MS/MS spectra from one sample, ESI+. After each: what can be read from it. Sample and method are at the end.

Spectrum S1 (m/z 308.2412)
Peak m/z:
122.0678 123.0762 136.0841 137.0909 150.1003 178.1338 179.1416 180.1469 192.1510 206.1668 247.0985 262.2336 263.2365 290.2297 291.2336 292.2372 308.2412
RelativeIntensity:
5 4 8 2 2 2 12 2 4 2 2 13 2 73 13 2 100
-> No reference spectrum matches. No formula scored well. Neutral losses: H2O to 290.2297, CH2O2 to 262.2336. It comes off at 4.2 min.

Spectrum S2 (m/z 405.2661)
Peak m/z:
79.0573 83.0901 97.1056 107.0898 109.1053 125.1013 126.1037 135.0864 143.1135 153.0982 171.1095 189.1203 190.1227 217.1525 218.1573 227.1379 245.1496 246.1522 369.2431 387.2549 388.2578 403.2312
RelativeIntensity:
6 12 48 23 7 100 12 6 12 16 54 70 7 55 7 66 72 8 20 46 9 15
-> Best ion formula, uncertain: C24H37O5+. This scan alone may not settle the call. Much of the strong signal is not assigned to this ion. It comes off at 4.7 min.

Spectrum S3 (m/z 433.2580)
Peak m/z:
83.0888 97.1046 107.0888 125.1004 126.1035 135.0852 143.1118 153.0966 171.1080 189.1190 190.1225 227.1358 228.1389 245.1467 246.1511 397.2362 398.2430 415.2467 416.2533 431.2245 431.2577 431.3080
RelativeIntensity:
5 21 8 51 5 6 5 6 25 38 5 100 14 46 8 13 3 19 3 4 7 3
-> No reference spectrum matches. No formula scored well. Neutral losses: H2O to 415.2467, 2 H2O to 397.2362. It comes off at 4.9 min.

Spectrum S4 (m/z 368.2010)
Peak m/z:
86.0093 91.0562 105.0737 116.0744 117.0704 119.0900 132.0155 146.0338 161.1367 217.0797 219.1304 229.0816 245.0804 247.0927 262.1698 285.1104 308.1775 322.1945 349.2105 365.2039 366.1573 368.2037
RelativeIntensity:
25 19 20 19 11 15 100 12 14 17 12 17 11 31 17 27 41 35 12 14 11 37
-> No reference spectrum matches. No formula scored well. Neutral losses: CH2O2 to 322.1945, C2H4O2 to 308.1775. It comes off at 4.9 min.

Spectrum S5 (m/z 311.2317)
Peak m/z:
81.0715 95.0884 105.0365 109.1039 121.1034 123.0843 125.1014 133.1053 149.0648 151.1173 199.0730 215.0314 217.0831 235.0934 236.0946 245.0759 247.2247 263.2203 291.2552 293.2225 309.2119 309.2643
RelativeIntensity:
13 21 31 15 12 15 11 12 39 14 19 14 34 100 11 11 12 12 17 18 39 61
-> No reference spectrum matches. No formula scored well. Neutral losses: H2O to 293.2225. Low-mass fragments fit 81.0715 C6H9+. It comes off at 4.9 min.

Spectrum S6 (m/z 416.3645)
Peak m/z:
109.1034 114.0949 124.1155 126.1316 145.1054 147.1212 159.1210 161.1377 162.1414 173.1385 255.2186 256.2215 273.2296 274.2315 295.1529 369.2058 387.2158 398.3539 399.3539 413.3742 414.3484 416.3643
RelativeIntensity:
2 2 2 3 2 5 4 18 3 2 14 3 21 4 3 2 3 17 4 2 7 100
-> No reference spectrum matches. No formula scored well. Neutral losses: H2O to 398.3539. It comes off at 5.0 min.

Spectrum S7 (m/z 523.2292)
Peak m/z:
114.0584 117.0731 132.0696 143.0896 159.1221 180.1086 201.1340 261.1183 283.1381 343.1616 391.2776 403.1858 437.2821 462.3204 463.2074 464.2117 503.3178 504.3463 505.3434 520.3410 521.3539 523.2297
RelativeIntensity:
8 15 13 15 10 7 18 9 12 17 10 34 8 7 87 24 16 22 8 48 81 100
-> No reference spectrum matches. No formula scored well. Neutral losses: C2H4O2 to 463.2074, C6H12O6 to 343.1616. It comes off at 5.0 min.

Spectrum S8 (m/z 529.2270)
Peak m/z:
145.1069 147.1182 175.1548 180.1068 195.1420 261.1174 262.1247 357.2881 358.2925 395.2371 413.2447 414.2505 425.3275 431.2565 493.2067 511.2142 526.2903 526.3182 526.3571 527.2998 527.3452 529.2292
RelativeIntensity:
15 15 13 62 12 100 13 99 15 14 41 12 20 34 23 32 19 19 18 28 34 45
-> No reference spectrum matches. No formula scored well. Neutral losses: H2O to 511.2142, 2 H2O to 493.2067. It comes off at 5.1 min.

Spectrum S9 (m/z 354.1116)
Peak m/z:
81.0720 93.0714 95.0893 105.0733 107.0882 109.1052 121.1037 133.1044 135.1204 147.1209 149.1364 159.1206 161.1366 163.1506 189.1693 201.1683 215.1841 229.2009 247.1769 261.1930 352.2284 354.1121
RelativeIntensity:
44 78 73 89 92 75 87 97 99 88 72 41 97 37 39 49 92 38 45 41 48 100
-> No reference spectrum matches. No formula scored well. Low-mass fragments fit 93.0714 C7H9+. It comes off at 5.1 min.

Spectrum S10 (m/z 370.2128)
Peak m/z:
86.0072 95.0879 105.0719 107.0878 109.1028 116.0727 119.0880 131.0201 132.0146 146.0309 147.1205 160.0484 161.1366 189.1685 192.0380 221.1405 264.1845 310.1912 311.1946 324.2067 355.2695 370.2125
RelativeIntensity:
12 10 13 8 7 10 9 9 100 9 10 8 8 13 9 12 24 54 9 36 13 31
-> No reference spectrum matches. No formula scored well. Neutral losses: CH2O2 to 324.2067, C2H4O2 to 310.1912. Low-mass fragments fit 116.0727 C5H10NO2+, 109.1028 C8H13+. It comes off at 5.2 min.

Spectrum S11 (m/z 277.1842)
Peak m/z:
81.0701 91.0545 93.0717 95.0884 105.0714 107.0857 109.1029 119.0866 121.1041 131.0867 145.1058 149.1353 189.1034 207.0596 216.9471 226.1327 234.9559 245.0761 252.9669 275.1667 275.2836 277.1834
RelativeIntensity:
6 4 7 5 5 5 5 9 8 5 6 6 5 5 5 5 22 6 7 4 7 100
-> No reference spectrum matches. No formula scored well. Low-mass fragments fit 109.1029 C8H13+, 93.0717 C7H9+. It comes off at 5.2 min.

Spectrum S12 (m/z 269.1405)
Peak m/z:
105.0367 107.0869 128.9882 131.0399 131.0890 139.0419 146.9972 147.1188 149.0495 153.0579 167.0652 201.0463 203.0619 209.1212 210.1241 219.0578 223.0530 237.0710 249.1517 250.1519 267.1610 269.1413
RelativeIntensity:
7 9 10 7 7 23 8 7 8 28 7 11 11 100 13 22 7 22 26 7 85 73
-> Best ion formula, uncertain: C14H21O5+. This scan alone may not settle the call. Much of the strong signal is not assigned to this ion. It comes off at 5.4 min.

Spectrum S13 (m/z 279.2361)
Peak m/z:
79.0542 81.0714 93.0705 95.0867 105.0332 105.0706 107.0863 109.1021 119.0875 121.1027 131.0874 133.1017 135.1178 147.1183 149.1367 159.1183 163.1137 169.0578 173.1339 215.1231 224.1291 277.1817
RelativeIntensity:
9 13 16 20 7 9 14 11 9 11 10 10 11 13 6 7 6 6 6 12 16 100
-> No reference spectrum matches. No formula scored well. Low-mass fragments fit 135.1178 C10H15+, 121.1027 C9H13+, 109.1021 C8H13+, 95.0867 C7H11+, 81.0714 C6H9+. It comes off at 5.5 min.

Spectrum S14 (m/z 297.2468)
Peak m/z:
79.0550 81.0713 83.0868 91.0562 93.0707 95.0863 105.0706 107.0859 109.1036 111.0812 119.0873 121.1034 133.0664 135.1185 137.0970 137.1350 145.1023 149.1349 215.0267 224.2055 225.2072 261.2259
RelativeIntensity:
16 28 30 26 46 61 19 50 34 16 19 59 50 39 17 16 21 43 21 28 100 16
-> Best ion formula, uncertain: C18H33O3+. This scan alone may not settle the call. (p = 0.90). It comes off at 5.5 min.
Peak assignments: 145.1023 = C11H13+; 137.0970 = C9H13O+; 135.1185 = C10H15+; 133.0664 = C9H9O+; 119.0873 = C9H11+; 111.0812 = C7H11O+; 107.0859 = C8H11+; 105.0706 = C8H9+; 95.0863 = C7H11+; 93.0707 = C7H9+; 91.0562 = C7H7+; 83.0868 = C6H11+; 81.0713 = C6H9+; 79.0550 = C6H7+

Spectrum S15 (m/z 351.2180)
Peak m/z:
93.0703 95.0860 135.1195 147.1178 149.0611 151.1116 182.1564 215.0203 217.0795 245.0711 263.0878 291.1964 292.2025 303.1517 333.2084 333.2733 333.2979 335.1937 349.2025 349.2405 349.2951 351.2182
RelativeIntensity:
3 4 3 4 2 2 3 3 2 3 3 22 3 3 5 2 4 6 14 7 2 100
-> Best ion formula, uncertain: C20H31O5+. It comes off at 5.5 min.

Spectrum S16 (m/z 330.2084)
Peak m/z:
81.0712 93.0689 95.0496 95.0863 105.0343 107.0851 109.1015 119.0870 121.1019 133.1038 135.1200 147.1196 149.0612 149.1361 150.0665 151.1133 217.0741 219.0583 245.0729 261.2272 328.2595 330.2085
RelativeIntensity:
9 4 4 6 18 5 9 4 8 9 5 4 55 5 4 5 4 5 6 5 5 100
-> The ion is C20H28NO3+. This scan alone may not settle the call. (p = 0.92). It comes off at 5.6 min.
Peak assignments: 330.2085 = precursor; 151.1133 = C10H15O+; 149.0612 = C9H9O2+; 121.1019 = C9H13+; 119.0870 = C9H11+; 109.1015 = C8H13+; 107.0851 = C8H11+; 105.0343 = C7H5O+; 95.0863 = C7H11+; 95.0496 = C6H7O+; 93.0689 = C7H9+; 81.0712 = C6H9+

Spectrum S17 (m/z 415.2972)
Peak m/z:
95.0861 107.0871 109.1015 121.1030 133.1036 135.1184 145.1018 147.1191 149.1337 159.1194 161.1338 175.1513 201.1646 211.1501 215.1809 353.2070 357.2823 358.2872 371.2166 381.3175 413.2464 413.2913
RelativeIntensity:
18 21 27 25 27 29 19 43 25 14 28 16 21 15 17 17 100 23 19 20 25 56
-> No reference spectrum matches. No formula scored well. Low-mass fragments fit 149.1337 C11H17+, 135.1184 C10H15+, 121.1030 C9H13+, 107.0871 C8H11+. It comes off at 5.6 min.

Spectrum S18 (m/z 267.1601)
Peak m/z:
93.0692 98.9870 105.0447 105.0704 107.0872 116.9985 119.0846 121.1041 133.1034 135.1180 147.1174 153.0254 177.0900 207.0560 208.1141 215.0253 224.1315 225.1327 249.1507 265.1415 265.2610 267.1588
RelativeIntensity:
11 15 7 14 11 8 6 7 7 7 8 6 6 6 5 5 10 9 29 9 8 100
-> The ion is C15H23O4+. It comes off at 5.6 min.

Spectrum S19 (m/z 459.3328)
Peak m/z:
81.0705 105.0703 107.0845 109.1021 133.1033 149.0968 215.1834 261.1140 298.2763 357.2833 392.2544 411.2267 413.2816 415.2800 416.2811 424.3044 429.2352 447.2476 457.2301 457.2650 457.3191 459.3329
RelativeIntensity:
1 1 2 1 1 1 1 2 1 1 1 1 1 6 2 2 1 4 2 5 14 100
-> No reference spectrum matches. No formula scored well. Low-mass fragments fit 109.1021 C8H13+, 81.0705 C6H9+. It comes off at 5.6 min.

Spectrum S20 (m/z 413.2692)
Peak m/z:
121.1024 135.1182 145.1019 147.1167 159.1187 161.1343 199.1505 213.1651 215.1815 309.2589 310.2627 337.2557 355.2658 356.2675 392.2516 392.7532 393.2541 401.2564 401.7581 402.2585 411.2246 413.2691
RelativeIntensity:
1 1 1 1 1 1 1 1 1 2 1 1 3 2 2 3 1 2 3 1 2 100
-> C24H38NaO4+; most likely C24H38O4 as [M+Na]+. No structure assigned. This scan alone may not settle the call. (p = 0.71). It comes off at 5.6 min.
Structure candidates for C24H38O4 [M+Na]+, most likely first: 12-Ketolithocholic acid, CC(CCC(=O)O)C1CCC2C3CCC4CC(O)CCC4(C)C3CC(=O)C12C 0.18; Apocholic acid, CC(CCC(=O)O)C1CCC2=C3CCC4CC(O)CCC4(C)C3CC(O)C21C 0.12; 3beta,6beta-Dihydroxychol-4-en-24-oic Acid, CC(CCC(=O)O)C1CCC2C3CC(O)C4=CC(O)CCC4(C)C3CCC12C 0.09; CC(CCC(=O)O)C1CCC2C3CC(=O)C4CC(O)CCC4(C)C3CCC12C 0.04; 3beta-Hydroxy-11-oxo-5beta-cholan-24-oic Acid, CC(CCC(=O)O)C1CCC2C3CCC4CC(O)CCC4(C)C3C(=O)CC12C 0.03; not listed 0.54
Peak assignments: 413.2691 = precursor; 355.2658 = C24H35O2+ loss of H3NaO2; 337.2557 = C24H33O+ loss of H5NaO3; 215.1815 = C16H23+; 213.1651 = C16H21+; 199.1505 = C15H19+; 161.1343 = C12H17+; 159.1187 = C12H15+; 147.1167 = C11H15+; 145.1019 = C11H13+; 135.1182 = C10H15+; 121.1024 = C9H13+

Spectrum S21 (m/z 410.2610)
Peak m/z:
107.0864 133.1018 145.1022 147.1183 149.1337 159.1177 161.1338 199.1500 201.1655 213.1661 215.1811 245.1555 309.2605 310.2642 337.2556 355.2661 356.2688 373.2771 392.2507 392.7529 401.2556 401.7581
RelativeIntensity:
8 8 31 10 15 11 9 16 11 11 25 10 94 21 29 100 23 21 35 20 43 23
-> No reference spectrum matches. No formula scored well. Neutral losses: H2O to 392.2507. Low-mass fragments fit 149.1337 C11H17+, 107.0864 C8H11+. It comes off at 5.6 min.

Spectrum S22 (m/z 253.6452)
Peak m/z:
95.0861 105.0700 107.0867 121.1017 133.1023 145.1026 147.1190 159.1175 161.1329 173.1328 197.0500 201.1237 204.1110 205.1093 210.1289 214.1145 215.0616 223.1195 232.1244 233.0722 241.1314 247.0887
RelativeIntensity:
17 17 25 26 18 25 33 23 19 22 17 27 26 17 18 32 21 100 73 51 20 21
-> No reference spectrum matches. No formula scored well. It comes off at 5.7 min.

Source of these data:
Sample origin: Homo sapiens
Instrument: impact
Method: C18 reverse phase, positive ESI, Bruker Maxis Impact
Extract: methanol-water (1:1)
Clinical group: healthy
Material: feces
Dataset: SEED Grants - - Fecal
